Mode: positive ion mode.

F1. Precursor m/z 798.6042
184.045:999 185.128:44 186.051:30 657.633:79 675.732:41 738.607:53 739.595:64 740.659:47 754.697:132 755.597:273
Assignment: Best ion formula, uncertain: C45H85NO8P+. Confidence 0.51. Elutes at 1215 s.
Assigned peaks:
  755.597: C44H84O7P+ loss of HNCO

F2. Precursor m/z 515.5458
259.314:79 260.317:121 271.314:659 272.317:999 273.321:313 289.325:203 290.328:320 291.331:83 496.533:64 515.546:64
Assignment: Reads as inorganic or metal-containing ion. A better scan would help confirm this. Confidence 0.78. Elutes at 1196 s.

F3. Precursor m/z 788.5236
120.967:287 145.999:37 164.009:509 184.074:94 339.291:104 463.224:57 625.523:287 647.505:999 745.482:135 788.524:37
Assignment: Best ion formula, uncertain: C43H76NNaO8P+. Class: Glycerophospholipids. Confidence 0.84. Elutes at 1172 s.
Assigned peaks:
  788.524: C43H76NNaO8P+ (precursor)
  745.482: C41H71NaO8P+ loss of C2H5N
  625.523: C41H69O4+ loss of C2H7NNaO4P
  463.224: C23H37NaO6P+
  339.291: C21H39O3+
  164.009: C2H8NNaO4P+

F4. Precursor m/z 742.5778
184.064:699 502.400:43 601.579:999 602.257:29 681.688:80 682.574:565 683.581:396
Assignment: Best ion formula, uncertain: C42H81NO7P+. A better scan would help confirm this. Elutes at 1218 s.

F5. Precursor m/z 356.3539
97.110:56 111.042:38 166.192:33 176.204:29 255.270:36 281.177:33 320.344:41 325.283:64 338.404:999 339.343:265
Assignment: Ion formula C22H46NO2+; adduct and structure open. Some main peaks are unassigned, so the spectrum may be mixed. Elutes at 1102 s.

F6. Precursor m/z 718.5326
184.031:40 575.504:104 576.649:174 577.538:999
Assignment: Best ion formula, uncertain: C39H75NO8P+. What was isolated is the M+2 isotope of that ion. Confidence 0.60. Elutes at 1164 s.

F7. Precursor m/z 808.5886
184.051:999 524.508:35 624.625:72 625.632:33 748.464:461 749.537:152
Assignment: A weak lead: PC 38:5, C46H82NO8P, [M+H]+. Confidence 0.63. Elutes at 1179 s.
Assigned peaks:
  749.537: C43H76NO7P+•

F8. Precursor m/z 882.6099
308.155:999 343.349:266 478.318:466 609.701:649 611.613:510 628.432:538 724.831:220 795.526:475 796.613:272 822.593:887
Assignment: Best ion formula, uncertain: C45H89NO13P+. Another ion of the same compound would help confirm this. Elutes at 1128 s.

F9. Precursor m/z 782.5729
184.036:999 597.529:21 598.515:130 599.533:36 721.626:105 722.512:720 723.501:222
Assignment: Best ion formula, uncertain: C44H81NO8P+. A better scan would help confirm this. Elutes at 1131 s.

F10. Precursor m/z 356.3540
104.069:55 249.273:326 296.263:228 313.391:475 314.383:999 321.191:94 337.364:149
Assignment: Ion formula C22H46NO2+; adduct and structure open. Some main peaks are unassigned, so the spectrum may be mixed. Elutes at 1210 s.

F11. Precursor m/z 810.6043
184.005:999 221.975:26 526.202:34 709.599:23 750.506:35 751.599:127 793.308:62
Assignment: Likely the lipid PC 38:4 (C46H84NO8P, [M+H]+). Confidence 0.82. Elutes at 1210 s.

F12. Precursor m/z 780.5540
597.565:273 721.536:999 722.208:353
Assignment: Best ion formula, uncertain: C42H80NNaO8P+. Elutes at 1151 s.

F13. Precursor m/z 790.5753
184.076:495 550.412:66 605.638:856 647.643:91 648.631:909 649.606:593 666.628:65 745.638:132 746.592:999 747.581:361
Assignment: Best ion formula, uncertain: C46H81NO7P+. A better scan would help confirm this. Some main peaks are unassigned, so the spectrum may be mixed. Elutes at 1169 s.

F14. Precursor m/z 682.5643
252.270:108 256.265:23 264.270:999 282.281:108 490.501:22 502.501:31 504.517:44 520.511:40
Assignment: Likely the lipid HexCer 34:1;O2 (C40H77NO8, [M+H-H2O]+). Confidence 0.81. Elutes at 1152 s.
Assigned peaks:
  520.511: C34H66NO2+ loss of C6H10O5
  504.517: C34H66NO+ loss of C6H10O6
  282.281: C18H36NO+
  264.270: C18H34N+
  252.270: C17H34N+

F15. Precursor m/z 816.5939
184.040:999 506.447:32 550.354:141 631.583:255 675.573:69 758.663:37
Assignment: Best ion formula, uncertain: C48H83NO7P+. A better scan would help confirm this. Confidence 0.73. Elutes at 1167 s.
Assigned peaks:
  184.040: C11H6NO2+

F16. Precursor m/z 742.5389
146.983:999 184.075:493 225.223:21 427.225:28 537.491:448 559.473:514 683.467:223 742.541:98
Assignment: Likely the lipid PC 31:0 (C39H78NO8P, [M+Na]+). Confidence 0.82. Elutes at 1168 s.
Assigned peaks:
  742.541: C39H78NNaO8P+ (precursor)
  683.467: C36H69NaO8P+ loss of C3H9N
  537.491: C34H65O4+
  146.983: C2H5NaO4P+

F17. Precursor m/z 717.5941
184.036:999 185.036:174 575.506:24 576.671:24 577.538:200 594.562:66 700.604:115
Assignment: Best ion formula, uncertain: C40H82N2O6P+. A better scan would help confirm this. Elutes at 1174 s.

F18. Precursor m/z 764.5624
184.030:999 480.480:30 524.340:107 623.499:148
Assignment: Best ion formula, uncertain: C44H79NO7P+. A better scan would help confirm this. Confidence 0.72. Elutes at 1115 s.
Assigned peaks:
  184.030: C8H9O3P+•

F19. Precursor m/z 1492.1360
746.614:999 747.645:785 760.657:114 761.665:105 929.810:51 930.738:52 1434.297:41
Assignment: Best ion formula, uncertain: C82H161N2O16P2+. Another ion of the same compound would help confirm this. Some main peaks are unassigned, so the spectrum may be mixed. Elutes at 1182 s.

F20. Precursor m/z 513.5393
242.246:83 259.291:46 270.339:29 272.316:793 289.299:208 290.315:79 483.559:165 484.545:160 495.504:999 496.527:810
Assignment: Reads as inorganic or metal-containing ion. A better scan would help confirm this. Confidence 0.78. Elutes at 1199 s.

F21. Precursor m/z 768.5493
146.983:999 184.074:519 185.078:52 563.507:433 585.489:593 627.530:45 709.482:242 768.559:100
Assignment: Best ion formula, uncertain: C43H77NO8P+. What was isolated is the M+2 isotope of that ion. Confidence 0.76. Elutes at 1171 s.

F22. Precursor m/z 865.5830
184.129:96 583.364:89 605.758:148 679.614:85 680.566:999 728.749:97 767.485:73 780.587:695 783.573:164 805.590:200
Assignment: Best ion formula, uncertain: C45H86O13P+. Another ion of the same compound would help confirm this. Elutes at 1133 s.

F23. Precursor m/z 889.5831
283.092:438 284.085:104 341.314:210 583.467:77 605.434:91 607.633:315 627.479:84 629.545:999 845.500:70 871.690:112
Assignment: C47H86O13P+; most likely C47H85O13P as [M+H]+. No structure assigned. Class: Glycerophospholipids. Confidence 0.75. Elutes at 1119 s.
Assigned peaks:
  627.479: C36H68O6P+
  605.434: C36H62O5P+
  284.085: C20H12O2+•

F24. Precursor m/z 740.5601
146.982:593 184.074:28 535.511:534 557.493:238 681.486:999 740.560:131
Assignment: A weak lead: PC O-32:1, C40H80NO7P, [M+Na]+. Confidence 0.55. Elutes at 1201 s.
Assigned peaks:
  740.560: C40H80NNaO7P+ (precursor)
  681.486: C37H71NaO7P+ loss of C3H9N
  557.493: C35H66NaO3+ loss of C5H14NO4P
  146.982: C2H5NaO4P+

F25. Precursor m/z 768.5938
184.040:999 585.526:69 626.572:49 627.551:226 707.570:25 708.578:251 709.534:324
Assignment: A weak lead: PC O-36:4, C44H82NO7P, [M+H]+. Confidence 0.53. Elutes at 1207 s.
Assigned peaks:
  627.551: C38H76O4P+ loss of C6H7NO3
  585.526: C39H69O3+ loss of C5H14NO4P
  184.040: C11H6NO2+

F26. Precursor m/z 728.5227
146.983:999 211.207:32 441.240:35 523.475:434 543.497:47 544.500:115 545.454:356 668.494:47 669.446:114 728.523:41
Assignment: C38H76NNaO8P+; most likely C38H76NO8P as [M+Na]+. No structure assigned. Class: Glycerophospholipids. Confidence 0.90. Elutes at 1109 s.
Assigned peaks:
  728.523: C38H76NNaO8P+ (precursor)
  523.475: C33H63O4+
  146.983: C2H5NaO4P+

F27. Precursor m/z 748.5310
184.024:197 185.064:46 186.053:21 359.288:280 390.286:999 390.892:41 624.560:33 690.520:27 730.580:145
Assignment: Ion formula C43H75NO7P+; adduct and structure open. A better scan would help confirm this. Elutes at 1153 s.

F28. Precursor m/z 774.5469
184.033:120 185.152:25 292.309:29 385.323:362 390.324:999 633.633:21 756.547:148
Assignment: Best ion formula, uncertain: C45H77NO7P+. A better scan would help confirm this. Elutes at 1199 s.

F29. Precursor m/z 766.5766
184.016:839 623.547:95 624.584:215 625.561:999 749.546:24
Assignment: Best ion formula, uncertain: C44H81NO7P+. A better scan would help confirm this. Confidence 0.76. Elutes at 1134 s.
Assigned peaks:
  625.561: C42H73O3+ loss of C2H8NO4P
  184.016: C7H7NO3P+

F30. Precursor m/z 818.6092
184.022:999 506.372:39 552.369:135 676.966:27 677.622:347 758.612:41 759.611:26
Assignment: Best ion formula, uncertain: C48H85NO7P+. A better scan would help confirm this. Elutes at 1206 s.

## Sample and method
Species: Homo sapiens
MS platform: LTQ Orbitrap Velos
Time: 48 h
Material: cells
Treatment: viral protein NSP6 plasmid
Strain: HEK293T
Dataset: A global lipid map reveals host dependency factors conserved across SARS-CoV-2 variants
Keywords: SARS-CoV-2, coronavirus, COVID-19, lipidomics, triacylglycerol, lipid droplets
